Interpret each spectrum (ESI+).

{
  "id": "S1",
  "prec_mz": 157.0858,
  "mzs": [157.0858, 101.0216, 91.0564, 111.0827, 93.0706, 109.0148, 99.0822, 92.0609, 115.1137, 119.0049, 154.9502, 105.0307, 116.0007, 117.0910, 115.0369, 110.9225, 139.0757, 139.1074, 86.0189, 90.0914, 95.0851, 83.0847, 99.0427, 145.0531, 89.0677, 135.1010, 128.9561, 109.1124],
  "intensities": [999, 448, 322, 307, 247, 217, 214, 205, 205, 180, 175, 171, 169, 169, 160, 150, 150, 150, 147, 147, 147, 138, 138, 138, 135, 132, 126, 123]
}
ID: Tentative composition C8H13O3+. Some main peaks are unassigned, so the spectrum may be mixed. RT 3.5 min.

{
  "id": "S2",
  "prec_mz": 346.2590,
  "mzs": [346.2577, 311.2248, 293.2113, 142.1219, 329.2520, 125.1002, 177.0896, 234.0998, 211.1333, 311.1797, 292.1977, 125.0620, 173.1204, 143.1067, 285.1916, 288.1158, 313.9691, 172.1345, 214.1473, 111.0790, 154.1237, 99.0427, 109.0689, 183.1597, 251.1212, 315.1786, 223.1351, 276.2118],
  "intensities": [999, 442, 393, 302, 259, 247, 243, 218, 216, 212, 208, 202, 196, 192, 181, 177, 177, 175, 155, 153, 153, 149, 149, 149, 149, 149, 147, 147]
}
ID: Tentative composition C18H36NO5+. A better scan would help confirm this. Some main peaks are unassigned, so the spectrum may be mixed. RT 3.5 min.

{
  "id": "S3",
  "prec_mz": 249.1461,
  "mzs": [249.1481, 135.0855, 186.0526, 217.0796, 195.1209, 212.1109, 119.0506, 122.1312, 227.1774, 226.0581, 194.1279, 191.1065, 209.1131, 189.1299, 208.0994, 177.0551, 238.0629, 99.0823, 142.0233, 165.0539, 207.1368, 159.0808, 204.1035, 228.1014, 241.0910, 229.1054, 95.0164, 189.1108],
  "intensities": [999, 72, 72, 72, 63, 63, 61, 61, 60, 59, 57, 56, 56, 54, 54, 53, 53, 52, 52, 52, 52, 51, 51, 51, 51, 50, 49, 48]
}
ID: Composition C13H22NaO3+; not identified further. Another ion of the same compound would help confirm this. RT 3.5 min.

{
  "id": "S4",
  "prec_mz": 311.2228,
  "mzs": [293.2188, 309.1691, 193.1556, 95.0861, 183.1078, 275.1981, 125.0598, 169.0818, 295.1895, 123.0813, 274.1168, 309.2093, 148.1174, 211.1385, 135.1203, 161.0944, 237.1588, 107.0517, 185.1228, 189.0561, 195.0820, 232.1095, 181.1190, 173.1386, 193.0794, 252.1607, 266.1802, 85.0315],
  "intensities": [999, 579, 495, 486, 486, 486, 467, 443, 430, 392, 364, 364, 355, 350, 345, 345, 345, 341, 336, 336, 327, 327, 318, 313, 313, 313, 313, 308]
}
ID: Tentative composition C18H31O4+. A better scan would help confirm this. Some main peaks are unassigned, so the spectrum may be mixed. RT 3.5 min.

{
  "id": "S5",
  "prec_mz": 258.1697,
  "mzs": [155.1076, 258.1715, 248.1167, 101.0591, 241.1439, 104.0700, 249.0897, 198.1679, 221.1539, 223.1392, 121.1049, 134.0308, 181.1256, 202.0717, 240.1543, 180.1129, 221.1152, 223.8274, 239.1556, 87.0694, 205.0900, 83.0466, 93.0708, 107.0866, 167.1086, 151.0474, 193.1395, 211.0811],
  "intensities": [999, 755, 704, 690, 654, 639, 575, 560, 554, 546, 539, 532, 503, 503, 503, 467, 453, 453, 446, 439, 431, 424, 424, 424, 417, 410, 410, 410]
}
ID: Tentative composition C13H24NO4+. Some main peaks are unassigned, so the spectrum may be mixed. RT 3.6 min.

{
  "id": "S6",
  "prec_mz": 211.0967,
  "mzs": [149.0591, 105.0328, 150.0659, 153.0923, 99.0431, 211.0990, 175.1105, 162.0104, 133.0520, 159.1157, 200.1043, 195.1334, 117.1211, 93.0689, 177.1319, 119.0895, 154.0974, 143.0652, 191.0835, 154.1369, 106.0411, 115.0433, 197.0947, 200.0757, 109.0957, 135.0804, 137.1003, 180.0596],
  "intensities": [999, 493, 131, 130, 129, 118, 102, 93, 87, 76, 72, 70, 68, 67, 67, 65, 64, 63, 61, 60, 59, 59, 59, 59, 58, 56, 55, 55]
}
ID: Ion C11H15O4+, likely [M+H]+ of C11H14O4; structure open. Confidence 0.82. RT 3.6 min.
Peaks:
93.0689 C7H9+
99.0431 C5H7O2+
105.0328 C7H5O+
135.0804 C9H11O+
149.0591 C9H9O2+
153.0923 C9H13O2+
211.0990 C11H15O4+ (precursor)
Chance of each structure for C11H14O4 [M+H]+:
38% 2-(2-Hydroxyethoxy)ethyl benzoate, O=C(OCCOCCO)c1ccccc1
62% other

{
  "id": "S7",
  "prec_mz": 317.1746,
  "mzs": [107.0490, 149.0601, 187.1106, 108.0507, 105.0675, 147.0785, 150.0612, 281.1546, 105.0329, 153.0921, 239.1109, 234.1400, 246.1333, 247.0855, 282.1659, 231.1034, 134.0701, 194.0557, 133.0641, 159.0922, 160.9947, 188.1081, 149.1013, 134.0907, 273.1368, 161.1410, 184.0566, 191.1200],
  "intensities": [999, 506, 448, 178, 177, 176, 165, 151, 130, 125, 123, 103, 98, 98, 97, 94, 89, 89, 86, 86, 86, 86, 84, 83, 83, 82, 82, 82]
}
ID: Tentative composition C19H25O4+. Confidence 0.81. RT 3.6 min.
Peaks:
105.0329 C7H5O+
107.0490 C7H7O+
133.0641 C9H9O+
149.0601 C9H9O2+
153.0921 C9H13O2+
187.1106 C13H15O+
231.1034 C14H15O3+
281.1546 C19H21O2+

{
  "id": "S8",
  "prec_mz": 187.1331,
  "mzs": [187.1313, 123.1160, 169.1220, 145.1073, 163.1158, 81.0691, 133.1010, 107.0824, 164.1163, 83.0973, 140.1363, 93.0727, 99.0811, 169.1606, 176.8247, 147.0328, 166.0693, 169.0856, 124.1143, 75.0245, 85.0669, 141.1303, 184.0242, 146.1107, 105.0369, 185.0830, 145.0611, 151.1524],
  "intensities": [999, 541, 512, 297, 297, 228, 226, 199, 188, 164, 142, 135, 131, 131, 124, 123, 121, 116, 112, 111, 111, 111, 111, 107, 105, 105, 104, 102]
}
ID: Composition C10H19O3+; not identified further. RT 3.6 min.

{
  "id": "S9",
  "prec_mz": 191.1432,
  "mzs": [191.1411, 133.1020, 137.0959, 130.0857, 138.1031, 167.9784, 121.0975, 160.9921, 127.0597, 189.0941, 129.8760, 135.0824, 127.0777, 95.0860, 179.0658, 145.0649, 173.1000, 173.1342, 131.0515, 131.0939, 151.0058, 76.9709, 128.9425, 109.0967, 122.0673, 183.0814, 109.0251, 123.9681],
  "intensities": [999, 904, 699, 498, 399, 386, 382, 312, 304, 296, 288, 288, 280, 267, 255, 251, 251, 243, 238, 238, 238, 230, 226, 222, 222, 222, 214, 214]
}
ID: Fragments with one fitting formula: 133.1020 C10H13+, 95.0860 C7H11+. No confident formula. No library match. RT 3.7 min.

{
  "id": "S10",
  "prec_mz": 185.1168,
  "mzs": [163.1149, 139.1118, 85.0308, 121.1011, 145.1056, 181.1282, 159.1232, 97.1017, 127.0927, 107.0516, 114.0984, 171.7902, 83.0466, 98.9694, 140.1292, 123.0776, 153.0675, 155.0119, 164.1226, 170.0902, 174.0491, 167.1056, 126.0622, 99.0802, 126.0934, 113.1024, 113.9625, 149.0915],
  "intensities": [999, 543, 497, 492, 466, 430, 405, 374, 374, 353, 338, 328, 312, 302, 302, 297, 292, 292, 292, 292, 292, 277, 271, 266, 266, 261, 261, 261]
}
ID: Tentative composition C10H17O3+. Some main peaks are unassigned, so the spectrum may be mixed. RT 3.7 min.

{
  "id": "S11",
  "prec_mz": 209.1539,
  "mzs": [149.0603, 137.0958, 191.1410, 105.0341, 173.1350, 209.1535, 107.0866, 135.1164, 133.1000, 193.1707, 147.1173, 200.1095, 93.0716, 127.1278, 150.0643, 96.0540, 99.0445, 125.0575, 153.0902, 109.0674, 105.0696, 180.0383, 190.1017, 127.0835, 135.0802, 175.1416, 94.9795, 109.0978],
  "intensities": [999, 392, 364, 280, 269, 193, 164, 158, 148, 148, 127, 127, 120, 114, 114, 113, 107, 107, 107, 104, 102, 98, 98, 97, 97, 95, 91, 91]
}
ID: Composition C13H21O2+; not identified further. RT 3.7 min.

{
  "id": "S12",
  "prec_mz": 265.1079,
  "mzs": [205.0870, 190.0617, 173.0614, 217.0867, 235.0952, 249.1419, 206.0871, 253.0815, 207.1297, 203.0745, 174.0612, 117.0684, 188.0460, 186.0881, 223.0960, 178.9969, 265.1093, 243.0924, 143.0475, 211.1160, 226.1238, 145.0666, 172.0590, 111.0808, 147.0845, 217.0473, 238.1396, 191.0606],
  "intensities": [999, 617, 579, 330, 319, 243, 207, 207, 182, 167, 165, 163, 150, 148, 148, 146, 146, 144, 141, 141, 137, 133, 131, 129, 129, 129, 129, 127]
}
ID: Tentative composition C14H17O5+. RT 3.7 min.

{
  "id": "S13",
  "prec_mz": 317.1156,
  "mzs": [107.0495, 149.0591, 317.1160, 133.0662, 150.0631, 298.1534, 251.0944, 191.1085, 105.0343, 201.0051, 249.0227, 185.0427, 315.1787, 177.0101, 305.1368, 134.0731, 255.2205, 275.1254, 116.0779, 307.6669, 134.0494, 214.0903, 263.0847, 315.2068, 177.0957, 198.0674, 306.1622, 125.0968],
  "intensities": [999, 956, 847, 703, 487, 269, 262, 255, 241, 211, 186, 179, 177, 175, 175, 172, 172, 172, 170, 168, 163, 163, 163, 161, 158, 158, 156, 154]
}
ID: Tentative composition C15H22ClO5+. This spectrum alone may not be enough to confirm it. RT 3.7 min.

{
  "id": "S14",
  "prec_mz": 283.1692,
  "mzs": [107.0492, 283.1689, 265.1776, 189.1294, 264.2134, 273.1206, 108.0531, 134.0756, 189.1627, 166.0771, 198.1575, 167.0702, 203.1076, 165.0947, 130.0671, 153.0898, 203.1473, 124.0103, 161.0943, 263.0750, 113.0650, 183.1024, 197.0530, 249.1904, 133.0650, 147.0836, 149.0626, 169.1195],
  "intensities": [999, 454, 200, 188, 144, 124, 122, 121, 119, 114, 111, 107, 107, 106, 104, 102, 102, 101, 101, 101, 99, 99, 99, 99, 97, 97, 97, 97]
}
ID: Tentative composition C19H23O2+. RT 3.7 min.

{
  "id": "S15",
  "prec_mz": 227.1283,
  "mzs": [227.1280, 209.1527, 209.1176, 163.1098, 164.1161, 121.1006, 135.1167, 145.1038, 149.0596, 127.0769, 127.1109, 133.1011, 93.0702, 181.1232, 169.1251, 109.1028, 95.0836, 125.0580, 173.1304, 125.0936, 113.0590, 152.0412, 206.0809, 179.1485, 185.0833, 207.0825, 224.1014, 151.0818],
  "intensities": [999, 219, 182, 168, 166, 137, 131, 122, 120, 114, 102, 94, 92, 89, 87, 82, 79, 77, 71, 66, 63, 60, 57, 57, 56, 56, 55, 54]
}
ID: Composition C12H19O4+; not identified further. RT 3.8 min.

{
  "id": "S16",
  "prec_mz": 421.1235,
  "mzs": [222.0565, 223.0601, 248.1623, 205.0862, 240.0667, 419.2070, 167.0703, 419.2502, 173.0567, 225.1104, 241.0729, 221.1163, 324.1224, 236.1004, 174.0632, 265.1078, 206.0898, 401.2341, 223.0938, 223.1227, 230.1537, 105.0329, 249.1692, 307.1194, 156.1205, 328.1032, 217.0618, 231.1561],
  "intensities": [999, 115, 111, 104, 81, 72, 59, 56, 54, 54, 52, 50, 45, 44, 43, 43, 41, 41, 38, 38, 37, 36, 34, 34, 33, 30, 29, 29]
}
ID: Tentative composition C18H26N2NaO4S2+. A better scan would help confirm this. Confidence 0.70. RT 3.9 min.
Peaks:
167.0703 C9H11O3+
205.0862 C12H13O3+
240.0667 C9H15NNaO3S+
248.1623 C13H23NNaO2+

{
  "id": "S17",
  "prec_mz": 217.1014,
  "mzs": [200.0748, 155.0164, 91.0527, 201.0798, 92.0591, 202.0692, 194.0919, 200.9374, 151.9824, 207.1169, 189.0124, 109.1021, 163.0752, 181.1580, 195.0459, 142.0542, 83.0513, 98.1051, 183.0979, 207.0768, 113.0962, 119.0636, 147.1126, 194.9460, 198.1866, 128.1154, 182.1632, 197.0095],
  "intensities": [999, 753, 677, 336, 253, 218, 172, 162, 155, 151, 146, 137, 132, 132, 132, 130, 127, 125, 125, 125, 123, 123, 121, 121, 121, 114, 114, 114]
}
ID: Composition C9H17N2O2S+; not identified further. A better scan would help confirm this. Some main peaks are unassigned, so the spectrum may be mixed. RT 3.9 min.

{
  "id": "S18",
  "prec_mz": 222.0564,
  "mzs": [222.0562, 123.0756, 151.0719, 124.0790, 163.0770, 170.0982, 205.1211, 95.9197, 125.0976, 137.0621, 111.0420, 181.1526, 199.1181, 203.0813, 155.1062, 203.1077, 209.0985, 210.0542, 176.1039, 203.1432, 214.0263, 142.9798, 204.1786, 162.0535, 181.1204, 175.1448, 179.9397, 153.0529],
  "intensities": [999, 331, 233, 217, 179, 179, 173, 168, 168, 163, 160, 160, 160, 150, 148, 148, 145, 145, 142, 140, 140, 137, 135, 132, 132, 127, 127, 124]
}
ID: Composition C9H13NNaO2S+; not identified further. Another ion of the same compound would help confirm this. Some main peaks are unassigned, so the spectrum may be mixed. RT 3.9 min.

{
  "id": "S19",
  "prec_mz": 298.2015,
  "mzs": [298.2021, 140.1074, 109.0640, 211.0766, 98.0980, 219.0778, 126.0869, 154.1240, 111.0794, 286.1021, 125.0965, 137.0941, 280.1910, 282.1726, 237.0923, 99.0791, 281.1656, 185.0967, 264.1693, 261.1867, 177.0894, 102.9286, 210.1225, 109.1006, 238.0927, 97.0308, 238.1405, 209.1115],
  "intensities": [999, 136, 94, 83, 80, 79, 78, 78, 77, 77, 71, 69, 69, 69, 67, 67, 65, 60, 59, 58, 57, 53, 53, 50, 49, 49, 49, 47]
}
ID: Tentative composition C16H28NO4+. RT 3.9 min.

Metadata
Species: Homo sapiens
Mass spectrometer: maXis (Bruker Daltonics maXis series)
Preparation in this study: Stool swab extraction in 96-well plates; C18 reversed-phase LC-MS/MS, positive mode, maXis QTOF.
This injection: material: human stool
Title: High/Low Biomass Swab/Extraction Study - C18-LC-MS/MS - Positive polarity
